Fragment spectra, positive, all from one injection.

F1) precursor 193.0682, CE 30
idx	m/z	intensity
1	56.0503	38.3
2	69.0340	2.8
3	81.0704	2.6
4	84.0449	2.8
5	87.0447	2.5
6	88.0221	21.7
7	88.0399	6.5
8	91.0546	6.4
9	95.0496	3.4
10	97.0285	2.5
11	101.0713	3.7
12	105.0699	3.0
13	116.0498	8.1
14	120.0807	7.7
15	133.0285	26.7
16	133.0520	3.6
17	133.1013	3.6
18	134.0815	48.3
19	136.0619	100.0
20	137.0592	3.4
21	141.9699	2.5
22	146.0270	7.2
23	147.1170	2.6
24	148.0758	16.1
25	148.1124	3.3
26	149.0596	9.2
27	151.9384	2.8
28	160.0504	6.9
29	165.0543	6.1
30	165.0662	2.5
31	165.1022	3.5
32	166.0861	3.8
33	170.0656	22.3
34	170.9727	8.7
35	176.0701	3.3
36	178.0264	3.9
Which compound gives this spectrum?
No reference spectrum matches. Formula: undetermined. By mass alone: 120.0807 C8H10N+, 116.0498 C8H6N+, 91.0546 C7H7+. The spectrum may be mixed. Elutes at 3.7 min.

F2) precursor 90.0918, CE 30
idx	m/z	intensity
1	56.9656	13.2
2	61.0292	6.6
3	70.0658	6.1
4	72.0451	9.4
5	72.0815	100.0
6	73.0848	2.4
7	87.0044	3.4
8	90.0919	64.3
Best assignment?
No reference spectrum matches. Formula: undetermined. Losses from the precursor: H2O to 72.0815. By mass alone: 72.0815 C4H10N+. The spectrum may be mixed. Elutes at 3.8 min.

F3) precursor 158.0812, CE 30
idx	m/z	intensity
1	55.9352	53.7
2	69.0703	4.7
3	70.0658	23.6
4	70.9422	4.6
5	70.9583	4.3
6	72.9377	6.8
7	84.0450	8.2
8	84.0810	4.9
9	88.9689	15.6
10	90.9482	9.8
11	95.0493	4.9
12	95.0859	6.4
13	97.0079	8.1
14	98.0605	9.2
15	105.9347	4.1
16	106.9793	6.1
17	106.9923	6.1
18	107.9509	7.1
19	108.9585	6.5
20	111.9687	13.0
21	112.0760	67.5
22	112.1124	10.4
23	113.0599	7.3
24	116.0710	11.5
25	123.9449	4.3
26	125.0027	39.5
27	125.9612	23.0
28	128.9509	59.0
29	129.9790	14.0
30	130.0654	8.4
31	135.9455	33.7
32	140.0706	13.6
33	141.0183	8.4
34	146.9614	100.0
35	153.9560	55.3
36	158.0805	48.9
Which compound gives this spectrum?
Composition C7H12NO3+; not identified further. A better scan would help confirm this. Some main peaks are unassigned, so the spectrum may be mixed. The spectrum may be mixed. Elutes at 3.9 min.

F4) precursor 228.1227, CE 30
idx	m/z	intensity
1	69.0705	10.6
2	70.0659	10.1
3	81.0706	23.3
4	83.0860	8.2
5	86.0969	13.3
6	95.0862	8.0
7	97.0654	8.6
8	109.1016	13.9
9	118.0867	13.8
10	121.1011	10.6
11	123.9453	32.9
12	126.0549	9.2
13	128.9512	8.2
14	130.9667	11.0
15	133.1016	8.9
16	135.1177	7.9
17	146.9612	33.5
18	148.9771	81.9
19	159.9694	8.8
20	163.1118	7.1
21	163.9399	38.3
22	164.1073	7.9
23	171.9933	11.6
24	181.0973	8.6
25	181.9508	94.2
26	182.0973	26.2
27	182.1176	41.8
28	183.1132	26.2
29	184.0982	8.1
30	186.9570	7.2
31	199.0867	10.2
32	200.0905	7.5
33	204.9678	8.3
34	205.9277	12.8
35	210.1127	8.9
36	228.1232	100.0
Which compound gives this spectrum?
Ion formula probably C11H18NO4+. This spectrum alone may not be enough to confirm it. The spectrum may be mixed. Elutes at 4.0 min.

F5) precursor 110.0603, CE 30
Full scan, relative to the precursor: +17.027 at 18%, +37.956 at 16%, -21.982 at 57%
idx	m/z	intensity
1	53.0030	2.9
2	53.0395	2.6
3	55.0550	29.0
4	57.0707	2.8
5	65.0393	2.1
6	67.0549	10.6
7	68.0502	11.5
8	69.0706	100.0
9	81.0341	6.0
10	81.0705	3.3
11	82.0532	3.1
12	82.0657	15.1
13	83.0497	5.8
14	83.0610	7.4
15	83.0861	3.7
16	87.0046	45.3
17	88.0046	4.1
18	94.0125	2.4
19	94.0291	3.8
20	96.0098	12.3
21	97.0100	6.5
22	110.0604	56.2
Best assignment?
Ion formula probably C6H8NO+. This spectrum alone may not be enough to confirm it. Some main peaks are unassigned, so the spectrum may be mixed. Elutes at 4.0 min.

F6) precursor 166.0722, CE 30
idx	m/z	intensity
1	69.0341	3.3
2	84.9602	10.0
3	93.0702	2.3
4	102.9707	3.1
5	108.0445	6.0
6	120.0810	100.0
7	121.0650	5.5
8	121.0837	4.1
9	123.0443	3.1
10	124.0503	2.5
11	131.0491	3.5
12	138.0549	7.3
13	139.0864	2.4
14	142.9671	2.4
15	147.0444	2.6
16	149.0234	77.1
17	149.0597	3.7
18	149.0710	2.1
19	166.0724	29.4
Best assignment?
Ion formula probably C6H8N5O+. This spectrum alone may not be enough to confirm it. Some main peaks are unassigned, so the spectrum may be mixed. The spectrum may be mixed. Elutes at 4.1 min.

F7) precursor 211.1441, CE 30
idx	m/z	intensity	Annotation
1	69.0706	3.1	C5H9+
2	70.0658	19.6	C4H8N+
3	81.0341	7.4	C5H5O+
4	81.0703	3.2	C6H9+
5	83.0500	2.9	C5H7O+
6	83.0859	4.3	C6H11+
7	86.0606	2.1	C4H8NO+
8	86.0969	39.4	C5H12N+
9	91.0547	2.1	C7H7+
10	93.0705	2.5	C7H9+
11	95.0495	2.4	C6H7O+
12	95.0861	3.5	C7H11+
13	98.0607	8.6	C5H8NO+
14	105.0704	2.2	C8H9+
15	107.0856	4.3	C8H11+
16	109.0651	2.3	C7H9O+
17	109.1016	10.1	C8H13+
18	113.9639	11.3
19	131.9744	9.6
20	133.1016	2.3	C10H13+
21	135.1171	4.0	C10H15+
22	147.1168	3.0
23	148.9770	3.8
24	151.0875	2.2	C8H11N2O+
25	155.1545	2.1	C9H19N2+
26	164.2013	2.0
27	165.1277	1.9
28	175.1119	2.6
29	183.1494	12.3	C10H19N2O+
30	188.9250	4.5
31	193.1229	6.8
32	193.9303	8.1
33	194.0815	7.6
34	197.1075	2.0
35	205.9281	3.9
36	211.1443	100.0	C11H19N2O2+ (precursor)
Identity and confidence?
Ion formula probably C11H19N2O2+. The spectrum may be mixed. Elutes at 4.2 min.

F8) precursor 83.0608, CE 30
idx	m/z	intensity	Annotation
1	53.0030	6.2
2	55.0187	6.8
3	55.0550	36.8
4	56.0503	100.0	C3H6N+
5	71.0297	6.7
6	80.0347	4.4
7	83.0608	24.0	C4H7N2+ (precursor)
What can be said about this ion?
Ion formula probably C4H7N2+. Elutes at 4.4 min.
Ranked candidates for C4H6N2 [M+H]+: 10% Fomepizole, Cc1cn[nH]c1; 7% 4-methylimidazole, Cc1cnc[nH]1; 5% 1-Methylimidazole, Cn1ccnc1; 4% 2-Methylimidazole, Cc1ncc[nH]1; 74% other

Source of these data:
Species: Mus musculus
MS platform: Thermo Q Exactive Orbitrap
Method: positive mode
Time: day 21 after surgery
Strain: C57BL/6
Treatment: sham surgery
Material: kidney
Dataset: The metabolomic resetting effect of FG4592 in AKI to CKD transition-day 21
